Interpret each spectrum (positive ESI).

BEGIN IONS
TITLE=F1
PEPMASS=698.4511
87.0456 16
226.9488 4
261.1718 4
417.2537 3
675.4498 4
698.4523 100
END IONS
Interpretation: Reads as siloxane background ion. This scan alone may not settle the call. Confidence 0.93. Eluted at 9.6 min.

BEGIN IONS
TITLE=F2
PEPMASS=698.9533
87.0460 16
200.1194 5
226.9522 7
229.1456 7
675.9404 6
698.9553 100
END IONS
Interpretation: Reads as siloxane background ion. This scan alone may not settle the call. Confidence 0.92. Eluted at 9.7 min.

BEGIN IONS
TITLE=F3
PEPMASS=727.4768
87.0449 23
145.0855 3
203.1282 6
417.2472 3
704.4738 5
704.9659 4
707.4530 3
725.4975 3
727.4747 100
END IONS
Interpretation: Formula candidates: C36H72O12P+, score 0.16; C43H67O9+, score 0.11; C41H68NaO9+, score 0.09. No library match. Eluted at 9.8 min.

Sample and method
Mass spectrometer: maXis
Sample: run type: blank; method: C18 reversed-phase UHPLC, positive mode, maXis Impact
Project: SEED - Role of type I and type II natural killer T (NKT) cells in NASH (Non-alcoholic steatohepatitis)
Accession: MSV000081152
